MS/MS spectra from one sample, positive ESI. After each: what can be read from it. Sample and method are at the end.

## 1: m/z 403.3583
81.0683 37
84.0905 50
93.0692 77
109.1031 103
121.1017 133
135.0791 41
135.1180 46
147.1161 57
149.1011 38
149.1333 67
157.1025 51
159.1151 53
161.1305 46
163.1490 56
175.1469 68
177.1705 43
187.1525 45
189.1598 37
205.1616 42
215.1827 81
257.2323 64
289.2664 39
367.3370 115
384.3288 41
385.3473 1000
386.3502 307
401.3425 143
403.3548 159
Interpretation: Ion C27H47O2+, likely [M+H]+ of C27H46O2; structure open. (p = 0.80). RT = 10.9 min.
Peak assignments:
93.0692 C7H9+
121.1017 C9H13+
135.1180 C10H15+
147.1161 C11H15+
149.1333 C11H17+
157.1025 C12H13+
163.1490 C12H19+
367.3370 C27H43+ (2 H2O lost)
385.3473 C27H45O+ (H2O lost)
403.3548 precursor
Candidates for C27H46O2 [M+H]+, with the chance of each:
26-hydroxycholesterol, CC(CO)CCCC(C)C1CCC2C3CC=C4CC(O)CCC4(C)C3CCC12C 0.26
25-Hydroxycholesterol, CC(CCCC(C)(C)O)C1CCC2C3CC=C4CC(O)CCC4(C)C3CCC12C 0.13
CC(C)CCCC(C)C1CCC2C3CC4OC45CC(O)CCC5(C)C3CCC12C 0.07
CC(C)CCCC(C)C1CCC2C3CC4OC45CCCC(O)C5(C)C3CCC12C 0.07
other 0.47

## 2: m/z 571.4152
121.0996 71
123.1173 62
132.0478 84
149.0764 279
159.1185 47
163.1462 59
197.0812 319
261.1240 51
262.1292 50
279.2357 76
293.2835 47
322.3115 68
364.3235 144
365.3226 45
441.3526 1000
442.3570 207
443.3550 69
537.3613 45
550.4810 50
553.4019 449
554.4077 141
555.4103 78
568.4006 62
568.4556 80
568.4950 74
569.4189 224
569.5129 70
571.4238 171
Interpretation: Losses from the precursor: H2O to 553.4019. By mass alone: 123.1173 C9H15+. No confident formula. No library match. RT = 10.9 min

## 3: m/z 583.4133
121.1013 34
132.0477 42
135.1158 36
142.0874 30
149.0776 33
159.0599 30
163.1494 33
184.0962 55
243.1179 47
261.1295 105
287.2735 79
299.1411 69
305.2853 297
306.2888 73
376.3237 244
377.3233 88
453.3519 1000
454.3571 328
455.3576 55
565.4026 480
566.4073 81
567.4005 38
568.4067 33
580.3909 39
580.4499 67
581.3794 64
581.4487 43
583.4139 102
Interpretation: Best ion formula, uncertain: C32H59N2O5S+. (p = 0.56). RT = 11.0 min.
Peak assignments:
132.0477 C5H10NOS+
184.0962 C9H14NO3+
287.2735 C21H35+
305.2853 C21H37O+
565.4026 C32H57N2O4S+ (H2O lost)
583.4139 precursor

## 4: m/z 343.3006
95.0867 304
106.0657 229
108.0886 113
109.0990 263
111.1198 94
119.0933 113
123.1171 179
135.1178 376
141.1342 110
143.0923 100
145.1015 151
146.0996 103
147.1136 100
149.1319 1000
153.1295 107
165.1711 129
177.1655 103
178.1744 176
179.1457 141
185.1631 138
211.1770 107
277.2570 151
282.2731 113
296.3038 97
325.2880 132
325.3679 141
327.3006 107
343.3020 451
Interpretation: Best ion formula, uncertain: C24H39O+. RT = 11.0 min

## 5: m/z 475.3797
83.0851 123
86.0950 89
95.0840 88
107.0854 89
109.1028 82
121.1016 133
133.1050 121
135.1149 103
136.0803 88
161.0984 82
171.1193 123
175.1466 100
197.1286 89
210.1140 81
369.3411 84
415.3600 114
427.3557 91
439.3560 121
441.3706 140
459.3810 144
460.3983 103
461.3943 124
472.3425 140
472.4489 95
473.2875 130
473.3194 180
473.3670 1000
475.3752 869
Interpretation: Best ion formula, uncertain: C30H51O4+. RT = 11.2 min

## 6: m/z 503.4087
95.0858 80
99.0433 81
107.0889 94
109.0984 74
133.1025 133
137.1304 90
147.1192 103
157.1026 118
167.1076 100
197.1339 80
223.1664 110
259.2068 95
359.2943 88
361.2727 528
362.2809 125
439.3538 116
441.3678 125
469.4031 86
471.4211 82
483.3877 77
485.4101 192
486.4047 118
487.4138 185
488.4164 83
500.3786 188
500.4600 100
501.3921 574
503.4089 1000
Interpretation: Best ion formula, uncertain: C32H55O4+. This scan alone may not settle the call. RT = 11.2 min

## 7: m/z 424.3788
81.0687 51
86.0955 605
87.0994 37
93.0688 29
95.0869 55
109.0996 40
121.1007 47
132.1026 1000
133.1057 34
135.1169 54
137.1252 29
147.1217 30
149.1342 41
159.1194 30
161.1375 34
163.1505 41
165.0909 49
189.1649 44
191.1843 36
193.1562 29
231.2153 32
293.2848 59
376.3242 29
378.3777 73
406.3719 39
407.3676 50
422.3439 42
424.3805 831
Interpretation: Tentatively the lipid FA 20:1 amide of leucine (C26H49NO3, [M+H]+). (p = 0.65). RT = 11.3 min.
Peak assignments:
86.0955 C5H12N+
95.0869 C7H11+
121.1007 C9H13+
132.1026 C6H14NO2+
135.1169 C10H15+
165.0909 C10H13O2+
189.1649 C14H21+
293.2848 C20H37O+
424.3805 precursor

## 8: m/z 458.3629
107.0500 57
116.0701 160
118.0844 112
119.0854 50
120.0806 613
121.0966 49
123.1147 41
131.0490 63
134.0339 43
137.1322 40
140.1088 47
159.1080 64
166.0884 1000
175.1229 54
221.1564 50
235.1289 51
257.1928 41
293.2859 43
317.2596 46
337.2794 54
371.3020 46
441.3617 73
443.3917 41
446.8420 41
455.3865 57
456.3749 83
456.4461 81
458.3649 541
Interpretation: Composition C29H48NO3+; not identified further. RT = 11.3 min

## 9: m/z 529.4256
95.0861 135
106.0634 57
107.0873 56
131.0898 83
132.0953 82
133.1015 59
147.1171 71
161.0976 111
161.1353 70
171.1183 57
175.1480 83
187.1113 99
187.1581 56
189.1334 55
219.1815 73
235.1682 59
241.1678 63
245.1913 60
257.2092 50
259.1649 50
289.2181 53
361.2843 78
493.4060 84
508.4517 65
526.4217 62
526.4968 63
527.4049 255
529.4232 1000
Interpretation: Best ion formula, uncertain: C34H57O4+. RT = 11.4 min

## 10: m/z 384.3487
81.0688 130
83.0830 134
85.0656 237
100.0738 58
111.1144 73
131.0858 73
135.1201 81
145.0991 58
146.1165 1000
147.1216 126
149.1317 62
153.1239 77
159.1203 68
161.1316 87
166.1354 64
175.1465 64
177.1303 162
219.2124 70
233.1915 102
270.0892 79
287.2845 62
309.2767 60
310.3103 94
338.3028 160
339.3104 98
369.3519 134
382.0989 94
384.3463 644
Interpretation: Composition C23H46NO3+; not identified further. This scan alone may not settle the call. RT = 11.4 min

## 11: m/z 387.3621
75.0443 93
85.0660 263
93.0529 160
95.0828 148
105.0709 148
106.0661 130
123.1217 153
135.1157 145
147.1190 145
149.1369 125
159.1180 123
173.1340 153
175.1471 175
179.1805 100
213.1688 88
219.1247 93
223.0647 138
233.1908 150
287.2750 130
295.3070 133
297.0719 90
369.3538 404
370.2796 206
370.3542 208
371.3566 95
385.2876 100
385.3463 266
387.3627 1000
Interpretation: Best ion formula, uncertain: C27H47O+. RT = 11.4 min

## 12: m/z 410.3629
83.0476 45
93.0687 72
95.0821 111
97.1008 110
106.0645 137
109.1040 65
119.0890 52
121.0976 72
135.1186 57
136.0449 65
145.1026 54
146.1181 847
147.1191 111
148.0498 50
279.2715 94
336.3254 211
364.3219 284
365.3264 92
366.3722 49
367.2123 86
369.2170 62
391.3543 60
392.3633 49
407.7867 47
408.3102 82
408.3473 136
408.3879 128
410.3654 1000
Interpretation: Best ion formula, uncertain: C25H48NO3+. (p = 0.86). RT = 11.4 min.
Peak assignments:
97.1008 C7H13+
106.0645 C7H8N+
145.1026 C11H13+
146.1181 C7H16NO2+
336.3254 C22H42NO+ (C3H6O2 lost)
364.3219 C23H42NO2+ (C2H6O lost)
366.3722 C24H48NO+ (CO2 lost)
410.3654 precursor

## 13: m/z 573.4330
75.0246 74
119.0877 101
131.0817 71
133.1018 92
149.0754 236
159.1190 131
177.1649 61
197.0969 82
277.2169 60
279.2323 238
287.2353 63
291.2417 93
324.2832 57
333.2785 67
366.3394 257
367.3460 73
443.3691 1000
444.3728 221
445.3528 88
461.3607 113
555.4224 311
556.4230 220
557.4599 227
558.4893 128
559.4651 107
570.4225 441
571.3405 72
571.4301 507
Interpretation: Losses from the precursor: H2O to 555.4224. By mass alone: 133.1018 C10H13+. No confident formula. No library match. RT = 11.7 min

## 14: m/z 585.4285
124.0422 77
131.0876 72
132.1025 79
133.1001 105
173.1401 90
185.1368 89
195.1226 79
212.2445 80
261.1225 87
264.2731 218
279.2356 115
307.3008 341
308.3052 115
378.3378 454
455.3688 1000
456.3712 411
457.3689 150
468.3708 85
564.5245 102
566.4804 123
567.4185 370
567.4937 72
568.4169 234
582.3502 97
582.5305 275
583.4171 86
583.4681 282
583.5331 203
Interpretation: Best ion formula, uncertain: C35H57N2O5+. (p = 0.67). RT = 11.8 min.
Peak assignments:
132.1025 C6H14NO2+
195.1226 C8H19O5+
261.1225 C14H17N2O3+
307.3008 C21H39O+
378.3378 C24H44NO2+
455.3688 C34H47+
457.3689 C30H49O3+
468.3708 C27H50NO5+
567.4185 C35H55N2O4+ (H2O lost)

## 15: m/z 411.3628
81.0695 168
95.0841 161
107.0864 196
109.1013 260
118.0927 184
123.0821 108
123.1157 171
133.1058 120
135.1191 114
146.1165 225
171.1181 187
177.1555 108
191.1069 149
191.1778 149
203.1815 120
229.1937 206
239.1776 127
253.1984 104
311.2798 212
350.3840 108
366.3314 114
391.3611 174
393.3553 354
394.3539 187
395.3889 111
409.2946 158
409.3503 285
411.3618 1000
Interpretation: By mass alone: 171.1181 C13H15+, 109.1013 C8H13+, 107.0864 C8H11+. No confident formula. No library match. RT = 11.8 min

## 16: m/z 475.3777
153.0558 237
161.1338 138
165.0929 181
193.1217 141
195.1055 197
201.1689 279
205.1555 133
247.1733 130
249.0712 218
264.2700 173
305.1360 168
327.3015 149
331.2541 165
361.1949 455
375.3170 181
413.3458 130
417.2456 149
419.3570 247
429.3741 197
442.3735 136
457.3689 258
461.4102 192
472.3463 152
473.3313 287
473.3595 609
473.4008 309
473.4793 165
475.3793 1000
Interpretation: Losses from the precursor: H2O to 457.3689, CH2O2 to 429.3741. By mass alone: 161.1338 C12H17+, 153.0558 C8H9O3+. No confident formula. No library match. RT = 11.8 min

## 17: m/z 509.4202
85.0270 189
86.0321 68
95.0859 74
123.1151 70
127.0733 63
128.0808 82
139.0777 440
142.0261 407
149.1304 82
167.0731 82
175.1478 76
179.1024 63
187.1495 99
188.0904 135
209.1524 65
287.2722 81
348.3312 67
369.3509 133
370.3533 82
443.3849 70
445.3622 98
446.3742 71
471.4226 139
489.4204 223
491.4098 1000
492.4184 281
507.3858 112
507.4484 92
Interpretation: Best ion formula, uncertain: C31H57O5+. (p = 0.81). RT = 11.8 min.
Peak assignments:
95.0859 C7H11+
142.0261 C6H6O4+•
175.1478 C13H19+
187.1495 C14H19+
287.2722 C21H35+
491.4098 C31H55O4+ (H2O lost)
492.4184 C31H56O4+•

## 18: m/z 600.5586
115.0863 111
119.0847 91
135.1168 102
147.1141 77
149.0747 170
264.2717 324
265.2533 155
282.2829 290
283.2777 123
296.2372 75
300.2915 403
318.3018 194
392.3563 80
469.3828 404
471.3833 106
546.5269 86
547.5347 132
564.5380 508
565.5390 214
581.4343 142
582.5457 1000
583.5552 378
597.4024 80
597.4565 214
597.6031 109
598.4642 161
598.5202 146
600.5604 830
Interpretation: Ion C36H74NO5+, likely [M+H]+ of C36H73NO5; structure open. (p = 0.87). RT = 11.9 min.
Peak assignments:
119.0847 C9H11+
135.1168 C10H15+
265.2533 C18H33O+
300.2915 C18H38NO2+
318.3018 C18H40NO3+
546.5269 C36H68NO2+ (3 H2O lost)
564.5380 C36H70NO3+ (2 H2O lost)
582.5457 C36H72NO4+ (H2O lost)
600.5604 precursor

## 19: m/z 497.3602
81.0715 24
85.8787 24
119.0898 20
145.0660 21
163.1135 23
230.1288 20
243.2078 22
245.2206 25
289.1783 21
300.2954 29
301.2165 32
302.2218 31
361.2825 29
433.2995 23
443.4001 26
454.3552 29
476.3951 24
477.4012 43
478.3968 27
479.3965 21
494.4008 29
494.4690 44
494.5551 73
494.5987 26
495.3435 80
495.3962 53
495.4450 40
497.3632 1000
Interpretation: Losses from the precursor: HNCO to 454.3552. No confident formula. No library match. RT = 12.0 min

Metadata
Source: Mus musculus
Mass spectrometer: maXis
Study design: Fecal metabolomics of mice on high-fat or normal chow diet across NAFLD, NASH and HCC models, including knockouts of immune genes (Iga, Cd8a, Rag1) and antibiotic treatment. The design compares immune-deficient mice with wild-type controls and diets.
Run details: health: NASH, obesity, CD8KO; treatment: high-fat diet; time: 6 months; material: feces; antibiotics: none; extract: ethanol-water (9:1); method: reverse phase C18, ESI positive, maXis Impact HD; strain: C57Bl/6; genotype: Cd8a knockout
Study: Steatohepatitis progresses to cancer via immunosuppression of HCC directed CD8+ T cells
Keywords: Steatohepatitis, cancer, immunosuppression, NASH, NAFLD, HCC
